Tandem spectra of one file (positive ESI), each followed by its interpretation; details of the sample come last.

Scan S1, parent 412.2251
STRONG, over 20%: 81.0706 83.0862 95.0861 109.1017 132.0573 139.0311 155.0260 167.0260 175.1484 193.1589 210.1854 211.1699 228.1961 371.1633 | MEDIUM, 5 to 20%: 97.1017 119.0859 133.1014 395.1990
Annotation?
Neutral losses: NH3 to 395.1990. By mass alone: 133.1014 C10H13+, 119.0859 C9H11+, 109.1017 C8H13+, 97.1017 C7H13+, 95.0861 C7H11+, 83.0862 C6H11+, 81.0706 C6H9+. Tentative formulas, best first: C20H34N3O4S+ (score 0.12, explains 94%); C22H35ClNO4+ (score 0.08, explains 94%). Observed at 6.6 min.

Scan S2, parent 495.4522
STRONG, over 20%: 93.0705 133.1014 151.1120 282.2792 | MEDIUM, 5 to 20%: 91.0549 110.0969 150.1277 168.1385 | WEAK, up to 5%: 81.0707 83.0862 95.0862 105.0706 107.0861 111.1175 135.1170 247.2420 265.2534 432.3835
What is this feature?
Tentative formulas, best first: C30H59N2O3+ (score 0.68, explains 100%). The first would be C30H58N2O3 as [M+H]+. Under C30H59N2O3+: fragments: 432.3835 C28H50NO2+, 282.2792 C18H36NO+, 265.2534 C18H33O+, 247.2420 C18H31+, 168.1385 C10H18NO+, 151.1120 C10H15O+, 150.1277 C10H16N+, 133.1014 C10H13+, 110.0969 C7H12N+, 107.0861 C8H11+, 105.0706 C8H9+, 93.0705 C7H9+, 91.0549 C7H7+, 81.0707 C6H9+. Observed at 9.2 min.

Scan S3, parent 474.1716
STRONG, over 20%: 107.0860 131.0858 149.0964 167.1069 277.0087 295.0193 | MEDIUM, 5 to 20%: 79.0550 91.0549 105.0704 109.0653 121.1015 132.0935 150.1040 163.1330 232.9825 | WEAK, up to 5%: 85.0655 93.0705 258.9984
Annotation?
By mass alone: 163.1330 C8H19O3+, 131.0858 C10H11+, 121.1015 C9H13+, 107.0860 C8H11+, 105.0704 C8H9+, 91.0549 C7H7+, 79.0550 C6H7+. Observed at 6.4 min.

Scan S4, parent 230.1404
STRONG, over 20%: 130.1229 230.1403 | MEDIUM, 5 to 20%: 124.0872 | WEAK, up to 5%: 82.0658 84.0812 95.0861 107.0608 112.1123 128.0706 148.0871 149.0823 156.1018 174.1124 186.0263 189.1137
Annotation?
Tentative composition C12H16N5+. This spectrum alone may not be enough to confirm it. Observed at 7.7 min.

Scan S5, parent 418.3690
STRONG, over 20%: 93.0705 [C7H9+] 119.0859 [C9H11+] 136.1124 [C9H14N+] 154.1228 [C9H16NO+] | MEDIUM, 5 to 20%: 91.0548 [C7H7+] 95.0863 [C7H11+] 109.1017 [C8H13+] 111.0810 [C7H11O+] 137.0963 [C9H13O+] 282.2799 [C18H36NO+] 418.3692 [C27H48NO2+ precursor] | WEAK, up to 5%: 83.0864 [C6H11+] 97.1017 [C7H13+] 107.0864 110.0968 135.1165 247.2421 399.9361
Best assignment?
Tentative composition C27H48NO2+. (p = 0.60). Observed at 9.1 min.

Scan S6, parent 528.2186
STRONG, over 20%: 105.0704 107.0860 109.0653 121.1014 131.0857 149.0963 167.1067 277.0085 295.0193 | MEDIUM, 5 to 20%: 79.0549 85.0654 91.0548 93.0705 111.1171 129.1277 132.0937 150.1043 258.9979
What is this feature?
By mass alone: 131.0857 C10H11+, 121.1014 C9H13+, 111.1171 C8H15+, 107.0860 C8H11+, 105.0704 C8H9+, 93.0705 C7H9+, 91.0548 C7H7+, 85.0654 C5H9O+, 79.0549 C6H7+. Observed at 9.0 min.

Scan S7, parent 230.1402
STRONG, over 20%: 230.1403 [C12H16N5+ precursor] | MEDIUM, 5 to 20%: 124.0871 [C6H10N3+] 148.0869 [C8H10N3+] | WEAK, up to 5%: 82.0657 [C5H8N+] 83.0863 [C6H11+] 107.0608 [C6H7N2+] 112.1122 130.1228 144.1248 149.0826 [C7H9N4+] 149.1327 156.1021 174.1124 189.1136 [C10H13N4+]
Annotation?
Tentative composition C12H16N5+. This spectrum alone may not be enough to confirm it. (p = 0.83). Observed at 7.0 min.

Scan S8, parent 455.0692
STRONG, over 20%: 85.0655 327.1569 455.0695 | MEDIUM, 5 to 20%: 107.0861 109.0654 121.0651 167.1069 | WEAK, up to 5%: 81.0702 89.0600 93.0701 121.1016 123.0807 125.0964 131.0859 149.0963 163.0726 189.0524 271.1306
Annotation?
By mass alone: 107.0861 C8H11+, 85.0655 C5H9O+. Observed at 6.5 min.

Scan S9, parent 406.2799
STRONG, over 20%: 129.0185 [C5H5O4+] 185.0810 [C9H13O4+] 251.0067 259.1546 [C13H23O5+] | MEDIUM, 5 to 20%: 137.0964 [C9H13O+] 157.0134 [C6H5O5+] 389.1102 | WEAK, up to 5%: 111.0079 [C5H3O3+] 139.0029 144.0936 361.2224
Identity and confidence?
[M+NH4]+ of C20H36O7; a weak lead is CCCCCCOC(=O)C(O)(CC(=O)OCCCC)CC(=O)OCCCC or something close to it. Class: Carboxylic acids and derivatives. (p = 0.53). Observed at 6.7 min.
Possible structures for C20H36O7 [M+NH4]+ (probability): CCCCCCOC(=O)C(O)(CC(=O)OCCCC)CC(=O)OCCCC: 25% | CCCCCCOC(=O)CC(O)(CC(=O)OCCCC)C(=O)OCCCC (in silico): 10% | not listed: 65%

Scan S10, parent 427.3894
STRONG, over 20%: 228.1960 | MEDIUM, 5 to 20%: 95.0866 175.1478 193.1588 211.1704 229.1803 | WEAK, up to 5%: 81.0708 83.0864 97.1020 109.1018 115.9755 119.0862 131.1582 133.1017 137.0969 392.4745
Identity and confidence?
Tentative formulas, best first: C25H51N2O3+ (score 0.86, explains 89%). The first would be C25H50N2O3 as [M+H]+. Under C25H51N2O3+: fragments: 229.1803 C13H25O3+, 228.1960 C13H26NO2+, 211.1704 C13H23O2+, 193.1588 C13H21O+, 175.1478 C13H19+, 109.1018 C8H13+, 97.1020 C7H13+, 95.0866 C7H11+, 81.0708 C6H9+. Observed at 8.2 min.

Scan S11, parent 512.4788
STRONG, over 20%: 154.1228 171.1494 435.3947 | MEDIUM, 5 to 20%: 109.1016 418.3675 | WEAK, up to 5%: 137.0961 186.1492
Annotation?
Tentative formulas, best first: C30H62N3O3+ (score 0.67, explains 94%). The first would be C30H61N3O3 as [M+H]+. Under C30H62N3O3+: main product ions: 435.3947 C27H51N2O2+, 171.1494 C9H19N2O+, 154.1228 C9H16NO+, 109.1016 C8H13+. Observed at 8.7 min.

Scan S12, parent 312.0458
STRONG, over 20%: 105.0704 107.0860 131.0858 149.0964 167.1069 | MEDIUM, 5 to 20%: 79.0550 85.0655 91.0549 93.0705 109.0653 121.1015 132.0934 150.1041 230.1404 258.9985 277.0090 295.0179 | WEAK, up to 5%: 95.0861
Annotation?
Neutral losses: H2O + NH3 to 277.0090. By mass alone: 107.0860 C8H11+, 105.0704 C8H9+, 93.0705 C7H9+, 91.0549 C7H7+, 85.0655 C5H9O+, 79.0550 C6H7+. Tentative formulas, best first: C13H15NO4PS+ (score 0.32, explains 93%). Observed at 6.5 min.

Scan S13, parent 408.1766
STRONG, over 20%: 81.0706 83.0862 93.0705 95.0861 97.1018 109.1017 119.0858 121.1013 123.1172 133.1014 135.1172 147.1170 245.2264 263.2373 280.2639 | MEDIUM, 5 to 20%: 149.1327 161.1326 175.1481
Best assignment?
By mass alone: 161.1326 C12H17+, 149.1327 C11H17+, 147.1170 C11H15+, 135.1172 C10H15+, 133.1014 C10H13+, 123.1172 C9H15+, 121.1013 C9H13+, 119.0858 C9H11+, 109.1017 C8H13+, 97.1018 C7H13+, 95.0861 C7H11+, 93.0705 C7H9+, 83.0862 C6H11+, 81.0706 C6H9+. Tentative formulas, best first: C21H31NO3PS+ (score 0.44, explains 94%); C22H31ClNO2S+ (score 0.10, explains 94%). Observed at 8.2 min.

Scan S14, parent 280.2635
STRONG, over 20%: 81.0705 [C6H9+] 83.0862 [C6H11+] 91.0548 [C7H7+] 93.0704 [C7H9+] 95.0860 [C7H11+] 97.1016 [C7H13+] 107.0858 [C8H11+] 109.1016 [C8H13+] 119.0856 [C9H11+] 121.1014 [C9H13+] 123.1168 [C9H15+] 133.1015 [C10H13+] 135.1166 [C10H15+] 147.1168 [C11H15+] 161.1327 245.2265 [C18H29+] 263.2367 [C18H31O+] 280.2633 [C18H34NO+ precursor]
What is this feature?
Probably FA 18:2 amide, C18H33NO, as [M+H]+. (p = 0.79). Observed at 8.7 min.

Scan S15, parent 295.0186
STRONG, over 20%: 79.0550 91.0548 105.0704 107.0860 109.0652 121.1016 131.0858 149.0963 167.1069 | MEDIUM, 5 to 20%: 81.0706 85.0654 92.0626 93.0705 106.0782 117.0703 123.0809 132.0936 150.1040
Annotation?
By mass alone: 93.0705 C7H9+, 91.0548 C7H7+, 85.0654 C5H9O+, 81.0706 C6H9+, 79.0550 C6H7+. Commonly read as 91.0548 (benzyl or tropylium), though other structures fit. Tentative formulas, best first: C11H12BrN4O+ (score 0.11, explains 87%). Observed at 6.6 min.

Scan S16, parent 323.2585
STRONG, over 20%: 81.0706 [C6H9+] 95.0861 [C7H11+] 109.1016 [C8H13+] 133.1014 [C10H13+] 137.1327 [C10H17+] 151.1119 [C10H15O+] 169.1224 [C10H17O2+] 187.1331 [C10H19O3+] | MEDIUM, 5 to 20%: 93.0705 [C7H9+] 107.0860 [C8H11+] 123.1172 [C9H15+] 323.2622 [C20H35O3+ precursor] | WEAK, up to 5%: 79.0550 91.0549 [C7H7+] 105.0703 127.0756
Best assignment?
C20H35O3+; most likely C20H34O3 as [M+H]+. No structure assigned. Class: Prenol lipids. (p = 0.77). Observed at 7.9 min.

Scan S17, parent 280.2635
STRONG, over 20%: 81.0705 [C6H9+] 83.0861 [C6H11+] 93.0704 [C7H9+] 95.0861 [C7H11+] 97.1017 [C7H13+] 107.0857 [C8H11+] 109.1016 [C8H13+] 119.0860 [C9H11+] 121.1016 [C9H13+] 123.1173 [C9H15+] 133.1018 [C10H13+] 135.1167 [C10H15+] 147.1171 [C11H15+] 161.1325 163.1479 [C12H19+] 245.2267 [C18H29+] 263.2371 [C18H31O+] 280.2634 [C18H34NO+ precursor]
Which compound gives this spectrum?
Probably FA 18:2 amide, C18H33NO, as [M+H]+. (p = 0.79). Observed at 9.3 min.

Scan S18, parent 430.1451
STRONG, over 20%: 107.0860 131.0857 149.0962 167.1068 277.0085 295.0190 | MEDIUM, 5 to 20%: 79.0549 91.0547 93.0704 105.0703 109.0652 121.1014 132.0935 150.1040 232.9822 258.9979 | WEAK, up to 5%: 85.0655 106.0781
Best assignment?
By mass alone: 131.0857 C10H11+, 121.1014 C9H13+, 107.0860 C8H11+, 105.0703 C8H9+, 93.0704 C7H9+, 91.0547 C7H7+, 79.0549 C6H7+. Tentative formulas, best first: C17H24N3O10+ (score 0.22, explains 93%). Observed at 6.6 min.

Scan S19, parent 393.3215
STRONG, over 20%: 89.0603 133.0863 | MEDIUM, 5 to 20%: 85.1018 [C6H13+] 177.1129 239.1494 [C10H23O6+] | WEAK, up to 5%: 76.0475 83.0867 88.0700 95.0865 99.1175 103.1325 251.8038 323.3474 393.3269 [C21H45O6+ precursor]
Annotation?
[M+H]+ of C21H44O6; a weak lead is 2-[2-[2-[2-(2-undecoxyethoxy)ethoxy]ethoxy]ethoxy]ethanol, CCCCCCCCCCCOCCOCCOCCOCCOCCO or something close to it. Class: Organooxygen compounds. (p = 0.51). Observed at 6.7 min.
Possible structures for C21H44O6 [M+H]+ (probability): 2-[2-[2-[2-(2-undecoxyethoxy)ethoxy]ethoxy]ethoxy]ethanol, CCCCCCCCCCCOCCOCCOCCOCCOCCO: 51% | CCCCCCCCC(C)COCCOCCOCCOCCOCCO: 4% | CCCCCCCC(C)CCOCCOCCOCCOCCOCCO: 3% | CCCCCCC(C)CCCOCCOCCOCCOCCOCCO: 3% | not listed: 39%

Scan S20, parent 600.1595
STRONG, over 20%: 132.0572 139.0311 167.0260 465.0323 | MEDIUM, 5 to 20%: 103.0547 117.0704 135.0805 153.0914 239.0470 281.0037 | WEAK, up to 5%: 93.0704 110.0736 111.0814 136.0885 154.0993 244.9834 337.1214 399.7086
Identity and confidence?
By mass alone: 117.0704 C9H9+, 103.0547 C8H7+. Observed at 9.1 min.

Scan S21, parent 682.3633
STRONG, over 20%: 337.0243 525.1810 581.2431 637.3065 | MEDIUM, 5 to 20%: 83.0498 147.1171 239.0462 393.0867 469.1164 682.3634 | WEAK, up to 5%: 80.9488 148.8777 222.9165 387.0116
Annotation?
Neutral losses: C2H7N to 637.3065. By mass alone: 147.1171 C11H15+, 83.0498 C5H7O+. Tentative formulas, best first: C35H56NO10S+ (score 0.16, explains 88%). Observed at 8.7 min.

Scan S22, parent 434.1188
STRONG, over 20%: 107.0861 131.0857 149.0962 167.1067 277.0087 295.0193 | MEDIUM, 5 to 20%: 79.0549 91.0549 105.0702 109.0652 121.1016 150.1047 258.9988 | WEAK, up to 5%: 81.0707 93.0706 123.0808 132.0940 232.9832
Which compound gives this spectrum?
By mass alone: 131.0857 C10H11+, 121.1016 C9H13+, 107.0861 C8H11+, 105.0702 C8H9+, 91.0549 C7H7+, 79.0549 C6H7+. Tentative formulas, best first: C19H20N3O9+ (score 0.14, explains 98%). Observed at 7.0 min.

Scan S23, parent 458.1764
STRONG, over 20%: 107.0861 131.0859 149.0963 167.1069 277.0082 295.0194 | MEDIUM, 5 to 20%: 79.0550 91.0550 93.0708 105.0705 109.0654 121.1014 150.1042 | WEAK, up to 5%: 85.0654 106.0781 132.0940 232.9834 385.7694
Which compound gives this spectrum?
By mass alone: 131.0859 C10H11+, 121.1014 C9H13+, 107.0861 C8H11+, 105.0705 C8H9+, 93.0708 C7H9+, 91.0550 C7H7+, 79.0550 C6H7+. Observed at 7.8 min.

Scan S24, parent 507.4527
STRONG, over 20%: 93.0705 [C7H9+] 133.1015 [C10H13+] 151.1120 [C10H15O+] 168.1385 [C10H18NO+] | MEDIUM, 5 to 20%: 81.0705 [C6H9+] 91.0548 [C7H7+] 105.0705 [C8H9+] 110.0971 [C7H12N+] 150.1278 [C10H16N+] 245.2262 [C18H29+] 263.2368 [C18H31O+] 280.2621 430.3679 [C28H48NO2+] | WEAK, up to 5%: 95.0862 [C7H11+] 109.1014 [C8H13+] 123.1170 129.0543 371.1631
Identity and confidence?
Tentative composition C31H59N2O3+. Another ion of the same compound would help confirm this. (p = 0.58). Observed at 9.3 min.

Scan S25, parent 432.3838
STRONG, over 20%: 93.0705 [C7H9+] 133.1014 [C10H13+] 151.1120 [C10H15O+] 168.1385 [C10H18NO+] | MEDIUM, 5 to 20%: 81.0706 [C6H9+] 91.0548 [C7H7+] 105.0704 [C8H9+] 110.0969 [C7H12N+] 150.1279 [C10H16N+] 282.2794 [C18H36NO+] 432.3845 [C28H50NO2+ precursor] | WEAK, up to 5%: 83.0862 95.0860 97.1018 [C7H13+] 109.1016 119.0860 247.2423 [C18H31+] 265.2529
Identity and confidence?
C28H50NO2+; most likely C28H49NO2 as [M+H]+. No structure assigned. (p = 0.77). Observed at 9.2 min.

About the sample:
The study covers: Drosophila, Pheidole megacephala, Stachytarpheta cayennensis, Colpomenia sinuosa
Instrument: Q Exactive
Method: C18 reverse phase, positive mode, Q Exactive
Extract: methanol (100%)
Latitude and longitude as deposited: 21.64 N, 158.07 W
Material: seawater dissolved organic matter
Data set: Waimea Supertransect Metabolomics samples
